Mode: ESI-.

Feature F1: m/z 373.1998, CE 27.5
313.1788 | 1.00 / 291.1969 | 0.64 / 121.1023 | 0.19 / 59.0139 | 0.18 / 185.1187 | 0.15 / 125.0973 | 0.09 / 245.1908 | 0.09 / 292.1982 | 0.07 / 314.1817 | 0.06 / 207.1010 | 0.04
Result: Mass differences fit C2H4O2 to 313.1788. Small ions: 125.0973 C8H13O-, 121.1023 C9H13-, 59.0139 C2H3O2-.

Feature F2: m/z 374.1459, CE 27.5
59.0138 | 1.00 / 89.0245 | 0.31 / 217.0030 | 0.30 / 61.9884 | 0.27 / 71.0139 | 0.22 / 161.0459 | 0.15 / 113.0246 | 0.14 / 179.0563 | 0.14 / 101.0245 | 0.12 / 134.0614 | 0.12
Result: Tentative composition C16H24NO9-.
Fragment ions: 179.0563 = C6H11O6-; 161.0459 = C6H9O5-; 134.0614 = C8H8NO-; 113.0246 = C5H5O3-; 101.0245 = C4H5O3-; 89.0245 = C3H5O3-; 71.0139 = C3H3O2-; 59.0138 = C2H3O2-

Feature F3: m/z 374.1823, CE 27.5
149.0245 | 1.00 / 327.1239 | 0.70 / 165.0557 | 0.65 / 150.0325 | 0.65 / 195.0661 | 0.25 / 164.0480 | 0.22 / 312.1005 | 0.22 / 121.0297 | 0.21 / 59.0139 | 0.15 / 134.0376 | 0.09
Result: Small ions: 59.0139 C2H3O2-.

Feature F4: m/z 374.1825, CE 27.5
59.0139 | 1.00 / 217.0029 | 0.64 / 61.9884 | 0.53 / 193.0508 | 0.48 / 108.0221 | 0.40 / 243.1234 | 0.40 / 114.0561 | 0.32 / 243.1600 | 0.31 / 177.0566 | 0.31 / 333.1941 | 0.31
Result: Small ions: 114.0561 C5H8NO2-, 59.0139 C2H3O2-.

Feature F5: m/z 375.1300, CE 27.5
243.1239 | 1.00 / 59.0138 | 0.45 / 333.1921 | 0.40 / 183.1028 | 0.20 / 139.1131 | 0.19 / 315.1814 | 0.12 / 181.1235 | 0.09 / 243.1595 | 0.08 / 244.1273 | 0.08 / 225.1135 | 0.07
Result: Likely formula C16H24O10 ([M-H]-, ion C16H23O10-).
Fragment ions: 243.1595 = C13H23O4-; 243.1239 = C12H19O5-; 225.1135 = C12H17O4-; 183.1028 = C10H15O3-; 181.1235 = C11H17O2-; 139.1131 = C9H15O-; 59.0138 = C2H3O2-

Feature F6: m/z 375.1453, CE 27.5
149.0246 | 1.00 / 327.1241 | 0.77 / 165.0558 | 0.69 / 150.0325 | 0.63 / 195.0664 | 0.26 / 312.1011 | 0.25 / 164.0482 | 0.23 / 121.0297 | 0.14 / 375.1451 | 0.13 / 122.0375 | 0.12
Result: Tentatively COc1cc(C(O)C(CO)Oc2ccc(C=CCO)cc2OC)ccc1O (C20H24O7, [M-H]-).
Candidates for C20H24O7 [M-H]-, with the chance of each: COc1cc(C(O)C(CO)Oc2ccc(C=CCO)cc2OC)ccc1O 52%; COc1cc(C=CCO)ccc1Oc1ccc(C(O)C(O)CO)cc1OC 5%; COc1cc(C(O)C(CO)Oc2cccc(OC)c2C=CCO)ccc1O 5%; other 38%
Fragment ions: 375.1451 = precursor; 327.1241 = C19H19O5-; 312.1011 = C18H16O5-•; 195.0664 = C10H11O4-; 165.0558 = C9H9O3-; 164.0482 = C9H8O3-•; 150.0325 = C8H6O3-•; 149.0246 = C8H5O3-; 122.0375 = C7H6O2-•; 121.0297 = C7H5O2-

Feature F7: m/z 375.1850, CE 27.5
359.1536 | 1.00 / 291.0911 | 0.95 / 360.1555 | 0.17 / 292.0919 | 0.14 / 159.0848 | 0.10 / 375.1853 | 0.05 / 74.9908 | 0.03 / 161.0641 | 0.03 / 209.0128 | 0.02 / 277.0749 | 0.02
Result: Ranked ion formulas (unconfirmed): C18H31O6S- 0.15.

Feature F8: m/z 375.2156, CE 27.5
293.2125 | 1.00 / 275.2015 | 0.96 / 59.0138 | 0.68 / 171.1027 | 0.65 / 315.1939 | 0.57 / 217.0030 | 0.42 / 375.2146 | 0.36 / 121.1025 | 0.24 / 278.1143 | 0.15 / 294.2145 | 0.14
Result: Mass differences fit C2H4O2 to 315.1939. Small ions: 121.1025 C9H13-, 59.0138 C2H3O2-.

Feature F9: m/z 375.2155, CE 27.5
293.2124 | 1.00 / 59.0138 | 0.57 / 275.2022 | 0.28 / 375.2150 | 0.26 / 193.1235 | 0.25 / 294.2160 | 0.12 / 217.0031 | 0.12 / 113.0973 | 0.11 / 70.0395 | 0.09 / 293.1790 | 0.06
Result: Small ions: 113.0973 C7H13O-, 59.0138 C2H3O2-.

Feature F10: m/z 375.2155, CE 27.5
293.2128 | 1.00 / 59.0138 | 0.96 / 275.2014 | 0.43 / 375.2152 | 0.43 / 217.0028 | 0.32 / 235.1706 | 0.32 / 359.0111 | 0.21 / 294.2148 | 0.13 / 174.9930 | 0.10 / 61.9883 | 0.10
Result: Small ions: 59.0138 C2H3O2-.

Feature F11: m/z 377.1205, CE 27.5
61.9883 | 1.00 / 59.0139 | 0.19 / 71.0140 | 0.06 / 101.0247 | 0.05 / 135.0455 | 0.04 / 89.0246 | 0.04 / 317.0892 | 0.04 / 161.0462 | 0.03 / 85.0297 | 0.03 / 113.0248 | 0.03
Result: Tentative composition C14H21N2O10-.
Fragment ions: 101.0247 = C4H5O3-; 71.0140 = C3H3O2-; 59.0139 = C2H3O2-

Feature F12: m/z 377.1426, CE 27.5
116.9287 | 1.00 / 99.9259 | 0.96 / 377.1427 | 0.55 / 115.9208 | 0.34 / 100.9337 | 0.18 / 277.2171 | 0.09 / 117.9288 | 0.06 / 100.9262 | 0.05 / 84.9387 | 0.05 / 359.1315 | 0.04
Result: Reads as iron adduct ion (FeC16H32NO3Cl-).

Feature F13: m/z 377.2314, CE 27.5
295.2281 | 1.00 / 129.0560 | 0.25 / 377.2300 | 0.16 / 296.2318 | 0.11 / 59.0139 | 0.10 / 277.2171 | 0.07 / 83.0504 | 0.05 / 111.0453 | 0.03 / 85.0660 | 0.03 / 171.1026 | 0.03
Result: Small ions: 129.0560 C6H9O3-, 59.0139 C2H3O2-.

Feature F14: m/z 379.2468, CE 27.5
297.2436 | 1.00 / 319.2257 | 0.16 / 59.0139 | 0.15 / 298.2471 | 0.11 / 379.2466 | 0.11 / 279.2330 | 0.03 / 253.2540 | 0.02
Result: Mass differences fit C2H4O2 to 319.2257. Small ions: 59.0139 C2H3O2-.

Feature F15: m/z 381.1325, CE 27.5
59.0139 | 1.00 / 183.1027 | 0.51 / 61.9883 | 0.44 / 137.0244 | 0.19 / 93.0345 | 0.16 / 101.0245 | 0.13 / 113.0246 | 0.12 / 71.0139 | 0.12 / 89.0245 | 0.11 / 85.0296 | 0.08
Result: Small ions: 113.0246 C5H5O3-, 101.0245 C4H5O3-, 89.0245 C3H5O3-, 85.0296 C4H5O2-, 71.0139 C3H3O2-, 59.0139 C2H3O2-. Ranked ion formulas (unconfirmed): C16H22N4O5P- 0.16.

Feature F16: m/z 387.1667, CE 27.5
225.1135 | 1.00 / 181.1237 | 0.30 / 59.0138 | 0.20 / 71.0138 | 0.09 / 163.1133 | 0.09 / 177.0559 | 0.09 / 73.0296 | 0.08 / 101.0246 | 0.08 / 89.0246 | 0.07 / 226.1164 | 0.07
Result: Likely formula C18H28O9 ([M-H]-, ion C18H27O9-).
Fragment ions: 225.1135 = C12H17O4-; 181.1237 = C11H17O2-; 177.0559 = C10H9O3-; 163.1133 = C11H15O-; 101.0246 = C4H5O3-; 89.0246 = C3H5O3-; 73.0296 = C3H5O2-; 71.0138 = C3H3O2-; 59.0138 = C2H3O2-

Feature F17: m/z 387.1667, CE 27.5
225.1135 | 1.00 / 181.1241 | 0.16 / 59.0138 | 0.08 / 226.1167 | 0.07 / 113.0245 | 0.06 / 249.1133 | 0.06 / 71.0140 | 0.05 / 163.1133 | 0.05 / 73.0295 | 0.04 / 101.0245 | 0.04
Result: Likely formula C18H28O9 ([M-H]-, ion C18H27O9-).
Fragment ions: 249.1133 = C14H17O4-; 225.1135 = C12H17O4-; 181.1241 = C11H17O2-; 163.1133 = C11H15O-; 113.0245 = C5H5O3-; 71.0140 = C3H3O2-; 59.0138 = C2H3O2-

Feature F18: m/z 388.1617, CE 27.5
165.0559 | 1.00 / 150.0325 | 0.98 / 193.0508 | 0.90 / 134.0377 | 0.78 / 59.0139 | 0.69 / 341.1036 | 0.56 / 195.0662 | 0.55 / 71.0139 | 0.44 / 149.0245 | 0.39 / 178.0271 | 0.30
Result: Ranked ion formulas (unconfirmed): C17H26NO9- 0.85. Top candidate: [M-H]- of C17H27NO9. If C17H26NO9-: main product ions: 195.0662 C10H11O4-, 193.0508 C10H9O4-, 165.0559 C9H9O3-, 149.0245 C8H5O3-, 71.0139 C3H3O2-, 59.0139 C2H3O2-.

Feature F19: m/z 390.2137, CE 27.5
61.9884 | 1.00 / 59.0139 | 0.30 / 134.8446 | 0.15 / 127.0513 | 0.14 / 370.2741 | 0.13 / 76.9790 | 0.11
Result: Small ions: 127.0513 C5H7N2O2-, 59.0139 C2H3O2-.

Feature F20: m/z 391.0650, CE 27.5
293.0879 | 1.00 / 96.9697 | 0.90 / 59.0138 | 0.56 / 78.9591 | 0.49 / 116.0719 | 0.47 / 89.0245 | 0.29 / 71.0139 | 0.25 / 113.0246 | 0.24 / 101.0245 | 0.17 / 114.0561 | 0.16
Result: Tentative composition C11H20O13P-.
Fragment ions: 293.0879 = C11H17O9-; 113.0246 = C5H5O3-; 101.0245 = C4H5O3-; 96.9697 = H2O4P-; 89.0245 = C3H5O3-; 78.9591 = O3P-; 71.0139 = C3H3O2-; 59.0138 = C2H3O2-

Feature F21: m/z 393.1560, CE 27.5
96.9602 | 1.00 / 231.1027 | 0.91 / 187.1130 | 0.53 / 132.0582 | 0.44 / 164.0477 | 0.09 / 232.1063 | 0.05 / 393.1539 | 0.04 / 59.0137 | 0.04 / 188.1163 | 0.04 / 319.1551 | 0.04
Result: Tentative composition C20H25O8-.
Fragment ions: 393.1539 = precursor; 231.1027 = C14H15O3-; 187.1130 = C13H15O-; 132.0582 = C9H8O-•; 59.0137 = C2H3O2-

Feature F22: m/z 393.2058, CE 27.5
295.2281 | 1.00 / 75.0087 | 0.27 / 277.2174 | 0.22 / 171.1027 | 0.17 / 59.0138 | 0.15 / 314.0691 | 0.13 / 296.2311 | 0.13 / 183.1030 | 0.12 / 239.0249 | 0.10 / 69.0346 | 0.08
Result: Mass differences fit H3PO4 to 295.2281. Small ions: 75.0087 C2H3O3-, 69.0346 C4H5O-, 59.0138 C2H3O2-.

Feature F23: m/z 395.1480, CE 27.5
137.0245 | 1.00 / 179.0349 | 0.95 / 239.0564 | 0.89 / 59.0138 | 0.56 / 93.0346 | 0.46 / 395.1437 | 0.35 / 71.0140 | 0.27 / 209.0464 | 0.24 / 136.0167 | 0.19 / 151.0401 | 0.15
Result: Small ions: 93.0346 C6H5O-, 71.0140 C3H3O2-, 59.0138 C2H3O2-. Possible markers: 93.0346 (phenolate). Ranked ion formulas (unconfirmed): C23H23O6- 0.29.

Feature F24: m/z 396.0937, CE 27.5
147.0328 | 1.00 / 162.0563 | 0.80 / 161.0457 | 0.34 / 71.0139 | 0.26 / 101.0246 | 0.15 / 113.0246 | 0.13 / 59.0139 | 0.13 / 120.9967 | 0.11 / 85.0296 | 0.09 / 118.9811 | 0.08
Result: Ranked ion formulas (unconfirmed): C18H22NO5S2- 0.81. Top candidate: [M-H]- of C18H23NO5S2. If C18H22NO5S2-: fragments: 162.0563 C9H8NO2-, 120.9967 C3H5O3S-, 118.9811 C3H3O3S-, 113.0246 C5H5O3-, 101.0246 C4H5O3-, 85.0296 C4H5O2-, 71.0139 C3H3O2-, 59.0139 C2H3O2-.

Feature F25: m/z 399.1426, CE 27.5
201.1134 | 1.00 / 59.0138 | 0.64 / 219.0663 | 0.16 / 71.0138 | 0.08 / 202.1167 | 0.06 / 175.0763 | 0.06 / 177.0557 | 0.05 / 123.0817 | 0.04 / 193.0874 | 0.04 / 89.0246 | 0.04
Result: Small ions: 71.0138 C3H3O2-, 59.0138 C2H3O2-.

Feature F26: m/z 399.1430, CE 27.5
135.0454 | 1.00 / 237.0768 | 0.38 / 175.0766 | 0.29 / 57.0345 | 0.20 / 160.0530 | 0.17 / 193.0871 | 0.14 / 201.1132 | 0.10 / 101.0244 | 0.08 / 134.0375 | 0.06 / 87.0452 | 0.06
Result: Small ions: 101.0244 C4H5O3-, 87.0452 C4H7O2-, 57.0345 C3H5O-. Ranked ion formulas (unconfirmed): C22H23O7- 0.38.

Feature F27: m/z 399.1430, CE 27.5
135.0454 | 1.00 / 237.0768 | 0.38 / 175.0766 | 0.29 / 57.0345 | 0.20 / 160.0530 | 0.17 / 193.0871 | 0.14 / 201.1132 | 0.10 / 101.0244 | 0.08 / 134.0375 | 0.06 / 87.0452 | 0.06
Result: Small ions: 101.0244 C4H5O3-, 87.0452 C4H7O2-, 57.0345 C3H5O-. Ranked ion formulas (unconfirmed): C22H23O7- 0.38.

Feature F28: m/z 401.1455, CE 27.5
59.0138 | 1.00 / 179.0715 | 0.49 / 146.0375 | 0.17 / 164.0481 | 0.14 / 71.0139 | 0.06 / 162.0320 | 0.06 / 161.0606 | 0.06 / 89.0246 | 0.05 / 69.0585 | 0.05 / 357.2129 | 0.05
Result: Tentatively coniferin, COc1cc(C=CCO)ccc1OC1OC(CO)C(O)C(O)C1O or a related isomer (C16H22O8, [M+CH3COO]-).
Candidates for C16H22O8 [M+CH3COO]-, with the chance of each: coniferin, COc1cc(C=CCO)ccc1OC1OC(CO)C(O)C(O)C1O 64%; COc1ccc(C=CCO)cc1OC1OC(CO)C(O)C(O)C1O 3%; other 33%
Fragment ions: 179.0715 = C10H11O3-; 164.0481 = C9H8O3-•; 161.0606 = C10H9O2-; 146.0375 = C9H6O2-•; 89.0246 = C3H5O3-; 71.0139 = C3H3O2-; 59.0138 = C2H3O2-

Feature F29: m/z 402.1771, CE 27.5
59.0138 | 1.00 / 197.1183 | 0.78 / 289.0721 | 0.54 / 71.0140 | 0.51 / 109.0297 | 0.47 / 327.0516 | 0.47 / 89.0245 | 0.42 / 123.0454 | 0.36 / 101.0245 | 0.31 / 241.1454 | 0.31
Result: Tentative composition C18H28NO9-.
Fragment ions: 289.0721 = C15H13O6-; 241.1454 = C13H21O4-; 197.1183 = C11H17O3-; 123.0454 = C7H7O2-; 109.0297 = C6H5O2-; 101.0245 = C4H5O3-; 89.0245 = C3H5O3-; 71.0140 = C3H3O2-; 59.0138 = C2H3O2-

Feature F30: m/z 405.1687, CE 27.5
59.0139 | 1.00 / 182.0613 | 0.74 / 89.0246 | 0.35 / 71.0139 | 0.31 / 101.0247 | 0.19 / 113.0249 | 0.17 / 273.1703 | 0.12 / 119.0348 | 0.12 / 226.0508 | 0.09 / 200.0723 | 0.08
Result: Small ions: 113.0249 C5H5O3-, 101.0247 C4H5O3-, 89.0246 C3H5O3-, 71.0139 C3H3O2-, 59.0139 C2H3O2-. Possible markers: 113.0249 (hexuronic acid or hexose fragment), 89.0246 (lactate).

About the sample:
Organism listed for the study: Clematis chinensis
Instrument: Q Exactive
Project: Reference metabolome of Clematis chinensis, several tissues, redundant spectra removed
